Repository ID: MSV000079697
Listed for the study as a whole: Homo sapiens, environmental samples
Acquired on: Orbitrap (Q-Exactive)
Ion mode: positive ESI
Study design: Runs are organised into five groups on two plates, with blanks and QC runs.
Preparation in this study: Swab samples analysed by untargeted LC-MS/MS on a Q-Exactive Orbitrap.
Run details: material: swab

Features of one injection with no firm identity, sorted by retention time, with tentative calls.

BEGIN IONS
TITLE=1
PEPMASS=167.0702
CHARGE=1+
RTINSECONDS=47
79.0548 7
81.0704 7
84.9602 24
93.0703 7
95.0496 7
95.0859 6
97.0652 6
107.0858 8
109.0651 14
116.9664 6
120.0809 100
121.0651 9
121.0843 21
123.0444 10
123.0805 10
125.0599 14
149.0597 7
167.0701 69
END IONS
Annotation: Losses from the precursor: C2H2O to 125.0599, CO2 to 123.0805. Small ions: 125.0599 C7H9O2+, 123.0805 C8H11O+, 123.0444 C7H7O2+, 121.0651 C8H9O+, 109.0651 C7H9O+, 107.0858 C8H11+, 97.0652 C6H9O+, 95.0859 C7H11+, 95.0496 C6H7O+, 93.0703 C7H9+, 81.0704 C6H9+, 79.0548 C6H7+.

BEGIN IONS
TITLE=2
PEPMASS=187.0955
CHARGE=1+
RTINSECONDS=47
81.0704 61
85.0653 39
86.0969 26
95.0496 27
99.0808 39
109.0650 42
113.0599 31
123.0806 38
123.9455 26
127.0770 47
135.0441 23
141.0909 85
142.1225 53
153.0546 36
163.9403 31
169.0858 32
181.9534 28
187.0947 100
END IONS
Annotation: Losses from the precursor: H2O to 169.0858, CH2O2 to 141.0909, CH2O2 + H2O to 123.0806. Small ions: 123.0806 C8H11O+, 113.0599 C6H9O2+, 109.0650 C7H9O+, 99.0808 C6H11O+, 95.0496 C6H7O+, 85.0653 C5H9O+, 81.0704 C6H9+.

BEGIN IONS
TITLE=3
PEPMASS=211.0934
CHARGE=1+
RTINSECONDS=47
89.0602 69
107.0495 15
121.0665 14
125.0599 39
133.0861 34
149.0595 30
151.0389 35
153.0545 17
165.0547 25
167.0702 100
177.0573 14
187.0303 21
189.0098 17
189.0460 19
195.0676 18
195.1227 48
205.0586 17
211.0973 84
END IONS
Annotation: Small ions: 89.0602 C4H9O2+. Possible markers: 89.0602 (polyethylene glycol unit).

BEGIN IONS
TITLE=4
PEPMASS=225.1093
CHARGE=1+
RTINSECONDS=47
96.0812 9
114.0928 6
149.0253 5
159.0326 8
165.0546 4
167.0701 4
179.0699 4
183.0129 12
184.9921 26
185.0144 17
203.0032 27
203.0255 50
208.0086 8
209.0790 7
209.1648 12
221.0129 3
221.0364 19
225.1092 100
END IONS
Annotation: Tentative composition C10H18NaO4+. Much of the strong signal is not assigned to this ion.

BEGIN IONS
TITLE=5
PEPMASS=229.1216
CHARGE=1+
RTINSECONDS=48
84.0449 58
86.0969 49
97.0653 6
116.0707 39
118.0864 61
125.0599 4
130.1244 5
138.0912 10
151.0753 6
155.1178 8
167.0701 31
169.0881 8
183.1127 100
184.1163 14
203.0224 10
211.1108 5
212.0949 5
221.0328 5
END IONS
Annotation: Small ions: 97.0653 C6H9O+, 86.0969 C5H12N+. Possible markers: 86.0969 (leucine or isoleucine immonium).

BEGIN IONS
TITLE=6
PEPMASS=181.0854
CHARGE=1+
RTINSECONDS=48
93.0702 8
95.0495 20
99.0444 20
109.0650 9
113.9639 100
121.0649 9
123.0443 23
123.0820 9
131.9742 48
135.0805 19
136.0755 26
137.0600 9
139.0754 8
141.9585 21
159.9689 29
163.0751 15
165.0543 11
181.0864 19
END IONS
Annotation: Tentative composition C10H13O3+. Much of the strong signal is not assigned to this ion.

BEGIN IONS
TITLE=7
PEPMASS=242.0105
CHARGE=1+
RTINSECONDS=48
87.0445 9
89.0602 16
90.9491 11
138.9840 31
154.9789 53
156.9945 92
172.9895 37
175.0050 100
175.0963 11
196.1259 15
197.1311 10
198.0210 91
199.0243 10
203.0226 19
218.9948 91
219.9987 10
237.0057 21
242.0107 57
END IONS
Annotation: Probably not a sample metabolite as such: iron adduct ion, FeC8H12NO4+. Confidence 0.91.

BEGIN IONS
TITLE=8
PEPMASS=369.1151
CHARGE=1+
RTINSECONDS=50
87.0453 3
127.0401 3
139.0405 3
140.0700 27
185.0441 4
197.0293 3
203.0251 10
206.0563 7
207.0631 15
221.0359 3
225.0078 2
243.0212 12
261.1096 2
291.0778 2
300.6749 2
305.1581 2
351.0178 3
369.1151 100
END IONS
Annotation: Tentative composition C15H22NaO9+. This scan alone may not settle the call.

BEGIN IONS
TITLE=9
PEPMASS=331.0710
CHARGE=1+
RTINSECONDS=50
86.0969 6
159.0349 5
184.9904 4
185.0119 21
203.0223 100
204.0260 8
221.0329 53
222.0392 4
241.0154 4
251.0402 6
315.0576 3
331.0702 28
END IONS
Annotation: Small ions: 86.0969 C5H12N+. Tentative formulas, best first: C11H15N4O6S+ (score 0.25, explains 80%).

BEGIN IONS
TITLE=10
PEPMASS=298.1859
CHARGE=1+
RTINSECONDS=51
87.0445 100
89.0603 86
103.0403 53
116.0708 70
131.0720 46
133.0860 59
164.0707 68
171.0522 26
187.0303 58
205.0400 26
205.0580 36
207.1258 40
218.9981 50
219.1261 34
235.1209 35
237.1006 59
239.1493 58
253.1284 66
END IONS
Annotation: Composition C12H28NO7+; not identified further. This scan alone may not settle the call.

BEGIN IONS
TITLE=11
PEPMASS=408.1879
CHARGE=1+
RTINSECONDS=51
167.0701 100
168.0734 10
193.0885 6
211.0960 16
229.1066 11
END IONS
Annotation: Tentatively COc1cc(CC(O)CO)cc(OC)c1OC1OC(CO)C(O)C(O)C1O or a related isomer (C17H26O10, [M+NH4]+). Confidence 0.53.
Candidates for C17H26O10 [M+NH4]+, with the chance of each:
COc1cc(CC(O)CO)cc(OC)c1OC1OC(CO)C(O)C(O)C1O, p=0.53
Todatriol glucoside, COc1cc(CC(O)COC2OC(CO)C(O)C(O)C2O)cc(O)c1OC, p=0.10
COc1cc(CC(O)COC2OC(CO)C(O)C(O)C2O)cc(OC)c1O, p=0.06
something else, p=0.31
Annotated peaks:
229.1066 = C11H17O5+ (loss of C6H13NO5)
211.0960 = C11H15O4+ (loss of C6H15NO6)
167.0701 = C9H11O3+

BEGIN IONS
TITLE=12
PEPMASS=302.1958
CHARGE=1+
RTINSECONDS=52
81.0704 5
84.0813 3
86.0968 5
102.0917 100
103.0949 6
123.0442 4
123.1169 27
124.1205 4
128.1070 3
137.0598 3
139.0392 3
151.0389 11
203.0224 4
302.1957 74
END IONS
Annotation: Likely CC1(C)CC(OC(=O)CCC(=O)O)CC(C)(C)N1CCO (C15H27NO5, [M+H]+). Confidence 0.71.
Candidates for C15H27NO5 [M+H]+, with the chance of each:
CC1(C)CC(OC(=O)CCC(=O)O)CC(C)(C)N1CCO, p=0.71
something else, p=0.29
Annotated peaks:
302.1957 = C15H28NO5+ precursor
151.0389 = C8H7O3+ (loss of C7H21NO2)
123.1169 = C9H15+ (loss of C6H13NO5)
123.0442 = C7H7O2+ (loss of C8H21NO3)
102.0917 = C5H12NO+
86.0968 = C5H12N+
81.0704 = C6H9+

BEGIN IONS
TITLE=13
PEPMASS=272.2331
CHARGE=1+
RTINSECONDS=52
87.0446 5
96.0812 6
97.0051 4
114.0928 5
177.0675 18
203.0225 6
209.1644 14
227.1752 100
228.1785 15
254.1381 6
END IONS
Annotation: Losses from the precursor: C2H7N to 227.1752. Small ions: 96.0812 C6H10N+, 87.0446 C4H7O2+. Tentative formulas, best first: C14H30N3O2+ (score 0.18, explains 39%).

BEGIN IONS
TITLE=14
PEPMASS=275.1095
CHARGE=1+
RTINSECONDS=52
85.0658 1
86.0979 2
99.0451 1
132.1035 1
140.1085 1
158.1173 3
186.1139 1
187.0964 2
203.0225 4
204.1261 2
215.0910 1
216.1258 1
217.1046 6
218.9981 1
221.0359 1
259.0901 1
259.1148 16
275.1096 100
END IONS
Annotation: C10H20NaO7+; most likely C10H20O7 as [M+Na]+. No structure assigned.

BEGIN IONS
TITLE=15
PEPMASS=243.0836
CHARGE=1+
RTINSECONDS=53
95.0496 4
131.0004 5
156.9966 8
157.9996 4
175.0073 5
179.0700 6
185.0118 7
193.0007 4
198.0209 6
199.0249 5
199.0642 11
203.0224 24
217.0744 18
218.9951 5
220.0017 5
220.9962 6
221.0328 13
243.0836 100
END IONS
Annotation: Composition C9H16NaO6+; not identified further. Another ion of the same compound would help confirm this.

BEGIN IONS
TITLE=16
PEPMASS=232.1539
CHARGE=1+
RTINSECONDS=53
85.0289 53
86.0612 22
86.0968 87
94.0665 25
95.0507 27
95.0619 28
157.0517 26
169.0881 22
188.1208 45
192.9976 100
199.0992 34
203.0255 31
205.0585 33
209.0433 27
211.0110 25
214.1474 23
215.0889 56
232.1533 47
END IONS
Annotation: Tentative composition C11H22NO4+.

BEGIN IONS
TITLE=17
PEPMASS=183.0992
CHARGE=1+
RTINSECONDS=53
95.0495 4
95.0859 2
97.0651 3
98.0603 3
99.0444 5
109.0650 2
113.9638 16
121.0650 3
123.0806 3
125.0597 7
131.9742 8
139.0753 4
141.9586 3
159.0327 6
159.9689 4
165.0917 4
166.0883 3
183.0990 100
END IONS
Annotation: Composition C6H11N6O+; not identified further. May be an in-source fragment.

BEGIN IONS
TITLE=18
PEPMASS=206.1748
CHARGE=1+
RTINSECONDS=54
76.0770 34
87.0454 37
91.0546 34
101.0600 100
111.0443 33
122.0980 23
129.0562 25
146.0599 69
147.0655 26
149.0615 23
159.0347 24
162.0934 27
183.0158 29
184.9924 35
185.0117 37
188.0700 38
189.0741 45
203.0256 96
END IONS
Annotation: C10H24NO3+; most likely C10H20O3 as [M+NH4]+. No structure assigned. Much of the strong signal is not assigned to this ion.

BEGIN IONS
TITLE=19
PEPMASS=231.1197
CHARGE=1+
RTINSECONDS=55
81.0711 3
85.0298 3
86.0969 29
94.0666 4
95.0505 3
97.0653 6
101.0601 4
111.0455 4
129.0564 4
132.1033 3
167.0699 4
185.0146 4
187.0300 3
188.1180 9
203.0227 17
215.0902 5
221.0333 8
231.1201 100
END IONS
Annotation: No annotation.

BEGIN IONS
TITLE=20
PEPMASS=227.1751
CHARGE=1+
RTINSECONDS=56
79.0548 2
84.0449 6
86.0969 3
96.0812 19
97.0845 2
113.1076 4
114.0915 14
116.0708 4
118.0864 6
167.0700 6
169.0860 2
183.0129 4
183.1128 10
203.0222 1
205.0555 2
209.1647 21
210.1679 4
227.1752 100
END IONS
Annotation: Composition C12H23N2O2+; not identified further. This scan alone may not settle the call. Confidence 0.91.
Annotated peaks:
227.1752 = C12H23N2O2+ precursor
209.1647 = C12H21N2O+ (loss of H2O)
183.1128 = C9H15N2O2+ (loss of C3H8)
118.0864 = C5H12NO2+ (loss of C7H11N)
116.0708 = C5H10NO2+ (loss of C7H13N)
114.0915 = C6H12NO+ (loss of C6H11NO)
113.1076 = C6H13N2+ (loss of C6H10O2)
96.0812 = C6H10N+ (loss of C6H13NO2)
86.0969 = C5H12N+ (loss of C7H11NO2)
84.0449 = C4H6NO+ (loss of C8H17NO)
79.0548 = C6H7+ (loss of C6H16N2O2)

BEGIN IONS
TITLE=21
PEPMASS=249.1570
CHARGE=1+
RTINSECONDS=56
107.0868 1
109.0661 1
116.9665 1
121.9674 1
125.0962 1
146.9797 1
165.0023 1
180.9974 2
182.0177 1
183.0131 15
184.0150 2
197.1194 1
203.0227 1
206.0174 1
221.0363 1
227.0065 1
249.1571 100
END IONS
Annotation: Composition C12H22N2NaO2+; not identified further. Another ion of the same compound would help confirm this.

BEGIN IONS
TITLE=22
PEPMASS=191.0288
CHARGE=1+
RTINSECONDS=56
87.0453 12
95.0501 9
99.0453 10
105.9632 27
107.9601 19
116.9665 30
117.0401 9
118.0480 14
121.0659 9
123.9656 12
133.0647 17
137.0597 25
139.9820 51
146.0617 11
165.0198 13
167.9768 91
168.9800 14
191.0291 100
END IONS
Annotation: Probably not a sample metabolite as such: calcium adduct ion, CaC5H13NO2S+. Confidence 0.54.

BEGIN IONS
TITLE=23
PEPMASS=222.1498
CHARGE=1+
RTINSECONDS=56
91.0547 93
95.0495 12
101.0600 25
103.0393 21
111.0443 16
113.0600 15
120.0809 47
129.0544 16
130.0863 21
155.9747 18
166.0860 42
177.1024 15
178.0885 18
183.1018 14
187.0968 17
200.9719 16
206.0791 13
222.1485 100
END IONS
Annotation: Tentative composition C13H20NO2+. Confidence 0.85.
Annotated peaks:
222.1485 = C13H20NO2+ precursor
166.0860 = C9H12NO2+ (loss of C4H8)
130.0863 = C6H12NO2+ (loss of C7H8)
120.0809 = C8H10N+ (loss of C5H10O2)
113.0600 = C6H9O2+ (loss of C7H11N)
111.0443 = C6H7O2+ (loss of C7H13N)
101.0600 = C5H9O2+ (loss of C8H11N)
95.0495 = C6H7O+ (loss of C7H13NO)
91.0547 = C7H7+ (loss of C6H13NO2)

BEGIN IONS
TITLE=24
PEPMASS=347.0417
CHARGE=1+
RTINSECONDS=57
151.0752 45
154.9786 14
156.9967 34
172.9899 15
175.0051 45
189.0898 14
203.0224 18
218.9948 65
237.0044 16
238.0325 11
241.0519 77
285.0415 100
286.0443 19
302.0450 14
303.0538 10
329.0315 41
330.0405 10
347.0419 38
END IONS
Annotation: Losses from the precursor: H2O to 329.0315. Tentative formulas, best first: C12H10F3N4O3S+ (score 0.11, explains 87%).

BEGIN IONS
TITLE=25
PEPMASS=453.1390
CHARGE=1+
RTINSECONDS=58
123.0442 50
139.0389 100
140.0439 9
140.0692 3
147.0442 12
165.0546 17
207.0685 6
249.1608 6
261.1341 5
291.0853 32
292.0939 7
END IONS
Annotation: Tentatively Catechin 7-O-glucopyranoside, OCC1OC(Oc2cc(O)c3c(c2)OC(c2ccc(O)c(O)c2)C(O)C3)C(O)C(O)C1O or a related isomer (C21H24O11, [M+H]+). Confidence 0.50.
Candidates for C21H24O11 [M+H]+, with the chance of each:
Catechin 7-O-glucopyranoside, OCC1OC(Oc2cc(O)c3c(c2)OC(c2ccc(O)c(O)c2)C(O)C3)C(O)C(O)C1O, p=0.50
Catechin-5-O-glucoside, OCC1OC(Oc2cc(O)cc3c2CC(O)C(c2ccc(O)c(O)c2)O3)C(O)C(O)C1O, p=0.17
Catechin 4'-O-glucopyranoside, OCC1OC(Oc2ccc(C3Oc4cc(O)cc(O)c4CC3O)cc2O)C(O)C(O)C1O, p=0.07
Catechin 3'-glucoside, OCC1OC(Oc2cc(C3Oc4cc(O)cc(O)c4CC3O)ccc2O)C(O)C(O)C1O, p=0.05
something else, p=0.21
Annotated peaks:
291.0853 = C15H15O6+ (loss of C6H10O5)
165.0546 = C9H9O3+
147.0442 = C9H7O2+
139.0389 = C7H7O3+
123.0442 = C7H7O2+
